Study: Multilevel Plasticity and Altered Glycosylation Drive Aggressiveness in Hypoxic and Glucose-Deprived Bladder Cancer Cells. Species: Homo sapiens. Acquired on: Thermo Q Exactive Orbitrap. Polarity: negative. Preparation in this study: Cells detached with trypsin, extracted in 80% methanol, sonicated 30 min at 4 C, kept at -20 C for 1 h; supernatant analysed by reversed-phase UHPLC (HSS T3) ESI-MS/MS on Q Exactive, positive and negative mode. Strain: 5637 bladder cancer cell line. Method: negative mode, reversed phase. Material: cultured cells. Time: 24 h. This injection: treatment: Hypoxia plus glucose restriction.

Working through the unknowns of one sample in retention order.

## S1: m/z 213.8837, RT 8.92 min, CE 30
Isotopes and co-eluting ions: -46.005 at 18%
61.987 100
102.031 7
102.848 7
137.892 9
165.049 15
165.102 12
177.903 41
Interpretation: Reads as inorganic or metal-containing ion. This scan alone may not settle the call. Confidence 0.78.

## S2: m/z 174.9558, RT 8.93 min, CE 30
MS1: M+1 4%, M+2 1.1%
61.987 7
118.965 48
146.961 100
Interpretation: Reads as inorganic or metal-containing ion. Confidence 0.80.

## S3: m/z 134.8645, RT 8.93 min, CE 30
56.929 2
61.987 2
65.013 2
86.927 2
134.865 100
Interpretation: Reads as inorganic or metal-containing ion. Confidence 0.65. The spectrum may be mixed.

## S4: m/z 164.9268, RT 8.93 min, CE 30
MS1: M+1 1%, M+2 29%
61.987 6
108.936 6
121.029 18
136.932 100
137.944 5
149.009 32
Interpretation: Reads as inorganic or metal-containing ion. Confidence 0.80.

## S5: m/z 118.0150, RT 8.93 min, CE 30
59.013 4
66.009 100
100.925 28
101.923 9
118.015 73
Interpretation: Ion formula C3H4NO4-; adduct and structure open. This scan alone may not settle the call. The spectrum may be mixed.

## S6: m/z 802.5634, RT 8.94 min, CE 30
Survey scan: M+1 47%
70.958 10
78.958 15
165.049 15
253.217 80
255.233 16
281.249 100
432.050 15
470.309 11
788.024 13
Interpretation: Ion formula C43H81NO10P-; adduct and structure open. This scan alone may not settle the call.

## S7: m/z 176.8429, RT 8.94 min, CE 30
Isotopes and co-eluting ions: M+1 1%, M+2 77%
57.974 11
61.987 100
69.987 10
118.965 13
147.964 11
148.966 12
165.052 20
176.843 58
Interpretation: Reads as inorganic or metal-containing ion. Confidence 0.80.

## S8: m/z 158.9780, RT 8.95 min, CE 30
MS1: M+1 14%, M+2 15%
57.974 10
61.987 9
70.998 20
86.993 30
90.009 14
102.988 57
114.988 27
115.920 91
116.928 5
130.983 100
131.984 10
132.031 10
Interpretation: Mass differences fit CO to 130.983, CO2 to 114.988.

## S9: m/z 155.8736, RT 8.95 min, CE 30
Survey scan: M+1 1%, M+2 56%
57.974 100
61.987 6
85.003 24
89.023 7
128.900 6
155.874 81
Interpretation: Reads as inorganic or metal-containing ion. Confidence 0.80.

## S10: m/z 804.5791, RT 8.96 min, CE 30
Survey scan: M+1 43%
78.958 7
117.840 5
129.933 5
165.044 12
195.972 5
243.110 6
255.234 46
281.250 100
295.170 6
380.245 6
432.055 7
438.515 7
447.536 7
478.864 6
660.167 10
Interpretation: Likely the lipid PC 34:1 (C42H82NO8P, [M+HCOO]-). This scan alone may not settle the call. Confidence 0.79.
Peaks:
- m/z 380.245 C21H34NO5-
- m/z 295.170 C13H28O5P-
- m/z 281.250 C18H33O2-
- m/z 255.234 C16H31O2-
- m/z 165.044 C8H7NO3-•

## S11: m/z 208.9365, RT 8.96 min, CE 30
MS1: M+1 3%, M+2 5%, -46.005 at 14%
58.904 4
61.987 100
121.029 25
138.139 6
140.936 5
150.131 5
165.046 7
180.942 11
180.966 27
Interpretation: Reads as inorganic or metal-containing ion. Confidence 0.80.

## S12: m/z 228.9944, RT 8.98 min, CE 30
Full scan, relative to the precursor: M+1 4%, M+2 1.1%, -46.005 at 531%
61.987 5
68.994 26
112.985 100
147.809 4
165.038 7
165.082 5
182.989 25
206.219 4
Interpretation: Ion formula C4H3F6O4-; adduct and structure open. This ion alone may not settle the call.

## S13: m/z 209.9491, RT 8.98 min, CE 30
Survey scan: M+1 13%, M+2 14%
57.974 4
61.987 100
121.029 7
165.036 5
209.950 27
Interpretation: Reads as inorganic or metal-containing ion. This scan alone may not settle the call. Confidence 0.78.

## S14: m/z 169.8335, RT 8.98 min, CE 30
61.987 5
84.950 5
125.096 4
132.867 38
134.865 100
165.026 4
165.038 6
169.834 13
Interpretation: Reads as inorganic or metal-containing ion. Confidence 0.80.

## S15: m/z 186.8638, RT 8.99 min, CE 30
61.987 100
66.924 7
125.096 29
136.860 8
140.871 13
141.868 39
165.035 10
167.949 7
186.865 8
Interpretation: Reads as inorganic or metal-containing ion. Confidence 0.80. The spectrum may be mixed.

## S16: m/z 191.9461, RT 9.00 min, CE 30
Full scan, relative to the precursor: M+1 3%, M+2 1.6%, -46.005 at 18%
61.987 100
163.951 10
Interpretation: Reads as inorganic or metal-containing ion. Confidence 0.80.
